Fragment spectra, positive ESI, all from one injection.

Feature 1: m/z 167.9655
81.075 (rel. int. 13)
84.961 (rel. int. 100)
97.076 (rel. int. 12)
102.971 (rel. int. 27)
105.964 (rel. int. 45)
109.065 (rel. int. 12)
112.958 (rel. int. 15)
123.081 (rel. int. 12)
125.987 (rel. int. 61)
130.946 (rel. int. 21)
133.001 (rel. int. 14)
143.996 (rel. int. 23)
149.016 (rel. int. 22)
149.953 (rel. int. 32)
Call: Reads as inorganic or metal-containing ion. (p = 0.65). Eluted at 2.7 min.

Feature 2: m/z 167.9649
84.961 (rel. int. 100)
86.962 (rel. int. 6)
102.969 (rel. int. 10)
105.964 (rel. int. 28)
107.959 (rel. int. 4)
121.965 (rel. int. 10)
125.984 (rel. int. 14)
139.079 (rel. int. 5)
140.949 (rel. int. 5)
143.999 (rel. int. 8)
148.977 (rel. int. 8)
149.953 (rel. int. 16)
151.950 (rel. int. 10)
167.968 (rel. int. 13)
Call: Reads as inorganic or metal-containing ion. (p = 0.80). Eluted at 2.7 min.

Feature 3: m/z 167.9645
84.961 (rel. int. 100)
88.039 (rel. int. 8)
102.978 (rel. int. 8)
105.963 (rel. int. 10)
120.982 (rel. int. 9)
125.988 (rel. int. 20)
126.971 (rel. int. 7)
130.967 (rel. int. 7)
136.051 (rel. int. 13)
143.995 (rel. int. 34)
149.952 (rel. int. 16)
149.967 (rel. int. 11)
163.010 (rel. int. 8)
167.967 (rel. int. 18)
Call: Reads as inorganic or metal-containing ion. This scan alone may not settle the call. (p = 0.78). Eluted at 2.7 min.

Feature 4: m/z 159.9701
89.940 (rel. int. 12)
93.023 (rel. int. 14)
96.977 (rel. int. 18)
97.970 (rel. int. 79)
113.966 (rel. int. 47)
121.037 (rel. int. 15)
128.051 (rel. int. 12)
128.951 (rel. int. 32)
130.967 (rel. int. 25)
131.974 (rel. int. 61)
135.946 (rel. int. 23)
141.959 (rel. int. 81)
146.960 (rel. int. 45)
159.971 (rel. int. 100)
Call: Ion formula probably C4H2NO4S+. Eluted at 2.8 min.

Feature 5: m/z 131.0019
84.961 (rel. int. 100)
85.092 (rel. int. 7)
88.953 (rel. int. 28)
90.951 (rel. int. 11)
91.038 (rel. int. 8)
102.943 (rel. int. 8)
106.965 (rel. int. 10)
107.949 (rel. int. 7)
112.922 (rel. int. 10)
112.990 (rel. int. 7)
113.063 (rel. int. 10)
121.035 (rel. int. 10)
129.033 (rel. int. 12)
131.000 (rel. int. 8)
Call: Reads as inorganic or metal-containing ion. (p = 0.65). Eluted at 2.8 min.

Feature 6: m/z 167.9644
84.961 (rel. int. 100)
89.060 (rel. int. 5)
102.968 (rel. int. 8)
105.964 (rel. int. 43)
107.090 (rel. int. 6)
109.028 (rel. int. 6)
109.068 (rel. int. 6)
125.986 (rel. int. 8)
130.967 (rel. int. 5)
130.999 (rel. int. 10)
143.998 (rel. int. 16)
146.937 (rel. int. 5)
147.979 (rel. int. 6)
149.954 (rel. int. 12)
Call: Reads as inorganic or metal-containing ion. (p = 0.80). Eluted at 2.8 min.

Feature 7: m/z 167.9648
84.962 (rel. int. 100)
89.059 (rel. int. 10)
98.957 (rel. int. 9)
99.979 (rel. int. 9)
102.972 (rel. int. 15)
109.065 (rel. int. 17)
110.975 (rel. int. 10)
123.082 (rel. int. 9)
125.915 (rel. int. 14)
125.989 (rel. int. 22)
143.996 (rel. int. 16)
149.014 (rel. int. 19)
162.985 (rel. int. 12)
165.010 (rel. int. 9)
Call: Reads as inorganic or metal-containing ion. (p = 0.65). Eluted at 2.8 min.

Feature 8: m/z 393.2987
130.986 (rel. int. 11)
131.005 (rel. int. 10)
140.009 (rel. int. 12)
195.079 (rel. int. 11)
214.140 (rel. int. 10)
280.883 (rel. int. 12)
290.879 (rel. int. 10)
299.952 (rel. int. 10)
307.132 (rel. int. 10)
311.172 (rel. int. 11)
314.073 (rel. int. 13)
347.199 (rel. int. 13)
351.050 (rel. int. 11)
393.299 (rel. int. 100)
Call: Ion formula probably C22H42NaO4+. Another ion of the same compound would help confirm this. Eluted at 2.8 min.

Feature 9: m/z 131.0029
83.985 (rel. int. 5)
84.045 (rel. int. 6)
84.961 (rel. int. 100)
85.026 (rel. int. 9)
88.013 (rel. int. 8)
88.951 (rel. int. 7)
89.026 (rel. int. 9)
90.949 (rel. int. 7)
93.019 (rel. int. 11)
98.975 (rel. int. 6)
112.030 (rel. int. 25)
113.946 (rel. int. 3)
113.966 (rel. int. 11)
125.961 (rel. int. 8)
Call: Reads as inorganic or metal-containing ion. This scan alone may not settle the call. (p = 0.68). Eluted at 2.8 min.

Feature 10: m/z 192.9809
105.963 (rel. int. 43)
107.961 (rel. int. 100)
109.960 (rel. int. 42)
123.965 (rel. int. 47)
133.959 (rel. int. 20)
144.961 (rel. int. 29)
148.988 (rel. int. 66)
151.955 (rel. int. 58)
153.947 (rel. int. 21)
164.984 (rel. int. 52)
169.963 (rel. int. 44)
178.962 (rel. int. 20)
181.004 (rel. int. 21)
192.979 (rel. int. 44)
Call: Reads as inorganic or metal-containing ion. (p = 0.65). Eluted at 2.8 min.

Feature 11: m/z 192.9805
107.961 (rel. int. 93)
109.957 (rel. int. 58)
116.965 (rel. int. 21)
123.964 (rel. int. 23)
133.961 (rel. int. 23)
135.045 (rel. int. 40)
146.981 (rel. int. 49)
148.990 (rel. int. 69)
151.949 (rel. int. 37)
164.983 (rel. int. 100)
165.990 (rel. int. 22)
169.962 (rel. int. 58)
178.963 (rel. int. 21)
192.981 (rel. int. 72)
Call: Reads as inorganic or metal-containing ion. (p = 0.65). Eluted at 2.8 min.

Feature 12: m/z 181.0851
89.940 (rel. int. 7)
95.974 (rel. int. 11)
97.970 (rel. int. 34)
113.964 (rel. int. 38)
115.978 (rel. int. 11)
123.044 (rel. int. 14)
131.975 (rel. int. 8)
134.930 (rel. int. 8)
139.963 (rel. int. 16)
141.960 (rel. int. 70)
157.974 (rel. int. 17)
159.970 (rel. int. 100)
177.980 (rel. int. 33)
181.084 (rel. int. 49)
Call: Reads as inorganic or metal-containing ion. (p = 0.80). Eluted at 2.8 min.

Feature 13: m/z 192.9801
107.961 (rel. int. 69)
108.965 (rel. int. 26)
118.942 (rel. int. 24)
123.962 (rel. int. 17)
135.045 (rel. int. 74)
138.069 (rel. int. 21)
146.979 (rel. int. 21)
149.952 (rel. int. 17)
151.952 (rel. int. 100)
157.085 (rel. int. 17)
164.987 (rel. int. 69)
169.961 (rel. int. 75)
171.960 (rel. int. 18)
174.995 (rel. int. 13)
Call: Reads as inorganic or metal-containing ion. (p = 0.65). Eluted at 2.8 min.

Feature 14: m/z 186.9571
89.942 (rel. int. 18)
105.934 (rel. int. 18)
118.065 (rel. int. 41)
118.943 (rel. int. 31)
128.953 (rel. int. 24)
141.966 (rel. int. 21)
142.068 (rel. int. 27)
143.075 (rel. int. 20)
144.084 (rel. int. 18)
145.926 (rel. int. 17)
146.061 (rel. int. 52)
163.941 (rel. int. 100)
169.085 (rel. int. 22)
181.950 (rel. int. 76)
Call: Reads as inorganic or metal-containing ion. (p = 0.65). Eluted at 2.8 min.

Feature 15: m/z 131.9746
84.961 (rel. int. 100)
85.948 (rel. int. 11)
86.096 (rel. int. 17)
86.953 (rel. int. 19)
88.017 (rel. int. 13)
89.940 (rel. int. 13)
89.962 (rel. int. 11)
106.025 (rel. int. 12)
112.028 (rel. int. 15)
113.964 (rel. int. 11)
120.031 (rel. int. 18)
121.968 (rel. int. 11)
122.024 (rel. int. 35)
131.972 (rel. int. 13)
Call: Reads as inorganic or metal-containing ion. This scan alone may not settle the call. (p = 0.71). Eluted at 2.8 min.

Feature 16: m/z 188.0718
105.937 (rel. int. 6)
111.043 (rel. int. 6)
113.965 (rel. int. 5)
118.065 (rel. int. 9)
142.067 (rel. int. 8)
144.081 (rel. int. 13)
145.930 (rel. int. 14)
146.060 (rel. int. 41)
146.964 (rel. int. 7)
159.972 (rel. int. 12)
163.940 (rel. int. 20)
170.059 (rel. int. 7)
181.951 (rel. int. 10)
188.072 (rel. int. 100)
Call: Ion formula C11H10NO2+; adduct and structure open. This scan alone may not settle the call. Eluted at 2.8 min.

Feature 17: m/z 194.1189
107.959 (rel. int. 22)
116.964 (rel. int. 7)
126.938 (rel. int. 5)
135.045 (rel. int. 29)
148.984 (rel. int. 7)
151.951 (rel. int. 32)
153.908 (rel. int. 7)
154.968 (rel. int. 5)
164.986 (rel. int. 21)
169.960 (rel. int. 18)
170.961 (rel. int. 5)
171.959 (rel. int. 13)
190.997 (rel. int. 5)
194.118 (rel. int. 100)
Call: Ion formula probably C11H16NO2+. This scan alone may not settle the call. Eluted at 2.8 min.

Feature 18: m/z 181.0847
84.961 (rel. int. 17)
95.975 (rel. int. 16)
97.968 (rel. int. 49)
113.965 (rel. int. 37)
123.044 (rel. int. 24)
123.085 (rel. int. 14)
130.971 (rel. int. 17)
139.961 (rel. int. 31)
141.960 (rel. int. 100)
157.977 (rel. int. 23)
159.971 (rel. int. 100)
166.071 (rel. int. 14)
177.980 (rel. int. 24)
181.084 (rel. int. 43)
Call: Reads as inorganic or metal-containing ion. (p = 0.80). Eluted at 2.9 min.

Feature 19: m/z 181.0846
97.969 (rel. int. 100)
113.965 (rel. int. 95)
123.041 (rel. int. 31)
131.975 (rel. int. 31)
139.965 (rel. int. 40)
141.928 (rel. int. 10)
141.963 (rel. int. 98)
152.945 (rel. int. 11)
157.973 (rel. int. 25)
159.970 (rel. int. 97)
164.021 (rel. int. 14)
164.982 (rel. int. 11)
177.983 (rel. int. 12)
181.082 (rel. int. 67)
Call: Reads as inorganic or metal-containing ion. (p = 0.80). Eluted at 2.9 min.

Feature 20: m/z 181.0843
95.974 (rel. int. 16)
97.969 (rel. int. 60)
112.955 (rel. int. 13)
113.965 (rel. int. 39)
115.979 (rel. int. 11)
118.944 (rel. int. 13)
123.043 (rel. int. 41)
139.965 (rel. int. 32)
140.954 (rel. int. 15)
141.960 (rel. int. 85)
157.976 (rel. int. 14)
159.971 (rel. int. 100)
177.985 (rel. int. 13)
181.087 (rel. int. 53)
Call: Reads as inorganic or metal-containing ion. (p = 0.80). Eluted at 2.9 min.

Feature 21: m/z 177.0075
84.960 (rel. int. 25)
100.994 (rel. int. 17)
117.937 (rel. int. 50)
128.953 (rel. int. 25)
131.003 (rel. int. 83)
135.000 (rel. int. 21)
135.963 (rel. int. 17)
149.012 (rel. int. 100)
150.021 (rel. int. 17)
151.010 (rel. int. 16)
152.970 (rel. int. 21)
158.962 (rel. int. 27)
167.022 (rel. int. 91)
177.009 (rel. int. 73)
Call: Probably not a sample metabolite as such: iron adduct ion, FeC4H11NO3+. This scan alone may not settle the call. (p = 0.75). Eluted at 2.9 min.

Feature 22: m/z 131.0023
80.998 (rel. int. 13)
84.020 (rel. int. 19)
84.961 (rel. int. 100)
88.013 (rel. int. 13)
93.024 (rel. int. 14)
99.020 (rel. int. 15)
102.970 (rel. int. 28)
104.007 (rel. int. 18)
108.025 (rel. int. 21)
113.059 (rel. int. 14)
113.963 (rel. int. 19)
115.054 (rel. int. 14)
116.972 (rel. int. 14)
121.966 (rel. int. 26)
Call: Reads as inorganic or metal-containing ion. This scan alone may not settle the call. (p = 0.75). Eluted at 2.9 min.

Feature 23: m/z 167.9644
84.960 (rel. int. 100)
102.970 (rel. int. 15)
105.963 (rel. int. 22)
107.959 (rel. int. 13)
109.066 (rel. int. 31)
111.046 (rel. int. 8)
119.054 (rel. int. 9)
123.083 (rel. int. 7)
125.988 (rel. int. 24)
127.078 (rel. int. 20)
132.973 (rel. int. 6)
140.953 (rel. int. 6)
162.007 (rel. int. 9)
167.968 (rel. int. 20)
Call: Reads as inorganic or metal-containing ion. This scan alone may not settle the call. (p = 0.78). Eluted at 2.9 min.

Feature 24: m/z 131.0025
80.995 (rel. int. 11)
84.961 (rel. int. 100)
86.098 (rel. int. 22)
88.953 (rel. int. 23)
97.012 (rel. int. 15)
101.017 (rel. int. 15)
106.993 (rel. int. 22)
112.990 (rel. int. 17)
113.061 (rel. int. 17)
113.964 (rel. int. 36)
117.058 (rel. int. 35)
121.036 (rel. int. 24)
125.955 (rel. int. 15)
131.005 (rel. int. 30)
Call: Reads as inorganic or metal-containing ion. This scan alone may not settle the call. (p = 0.78). Eluted at 2.9 min.

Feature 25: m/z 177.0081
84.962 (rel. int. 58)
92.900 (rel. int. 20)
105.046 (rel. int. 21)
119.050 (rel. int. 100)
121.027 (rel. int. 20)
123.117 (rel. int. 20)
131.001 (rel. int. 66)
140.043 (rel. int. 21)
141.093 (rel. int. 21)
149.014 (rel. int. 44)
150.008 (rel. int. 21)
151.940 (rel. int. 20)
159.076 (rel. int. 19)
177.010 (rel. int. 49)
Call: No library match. Formula: undetermined. Mass differences fit CO to 149.014. Eluted at 3.0 min.

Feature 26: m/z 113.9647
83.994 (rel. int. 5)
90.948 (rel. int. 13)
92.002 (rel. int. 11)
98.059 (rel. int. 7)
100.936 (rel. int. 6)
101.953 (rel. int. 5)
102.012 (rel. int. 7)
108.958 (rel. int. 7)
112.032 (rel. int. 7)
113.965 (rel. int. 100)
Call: Probably not a sample metabolite as such: iron adduct ion, FeC2H4NO+. This scan alone may not settle the call. (p = 0.94). Eluted at 3.0 min.

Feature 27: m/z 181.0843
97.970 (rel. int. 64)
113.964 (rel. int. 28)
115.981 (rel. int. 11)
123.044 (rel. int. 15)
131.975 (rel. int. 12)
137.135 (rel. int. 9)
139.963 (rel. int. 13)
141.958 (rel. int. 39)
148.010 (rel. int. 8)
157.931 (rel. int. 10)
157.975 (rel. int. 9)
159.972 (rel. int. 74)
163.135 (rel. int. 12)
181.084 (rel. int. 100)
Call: Reads as inorganic or metal-containing ion. (p = 0.80). Eluted at 3.0 min.

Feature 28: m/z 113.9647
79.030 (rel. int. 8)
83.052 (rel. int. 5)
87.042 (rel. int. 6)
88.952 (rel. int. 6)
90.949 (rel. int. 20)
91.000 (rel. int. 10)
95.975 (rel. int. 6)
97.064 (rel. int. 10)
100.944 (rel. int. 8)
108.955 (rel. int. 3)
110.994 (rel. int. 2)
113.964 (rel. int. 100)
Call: Probably not a sample metabolite as such: iron adduct ion, FeC2H4NO+. This scan alone may not settle the call. (p = 0.94). Eluted at 3.0 min.

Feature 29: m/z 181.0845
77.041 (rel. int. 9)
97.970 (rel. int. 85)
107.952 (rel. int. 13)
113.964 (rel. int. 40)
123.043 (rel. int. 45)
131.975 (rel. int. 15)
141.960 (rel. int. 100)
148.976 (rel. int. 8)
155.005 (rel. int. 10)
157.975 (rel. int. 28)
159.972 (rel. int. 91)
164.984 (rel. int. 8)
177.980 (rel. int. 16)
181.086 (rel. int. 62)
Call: Reads as inorganic or metal-containing ion. (p = 0.80). Eluted at 3.0 min.

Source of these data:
Sample origin: Mus musculus
Mass spectrometer: maXis 4G
Sample: extract: methanol; setting: specific-pathogen-free; dose: 10x dilution; material: peripheral blood plasma
Project: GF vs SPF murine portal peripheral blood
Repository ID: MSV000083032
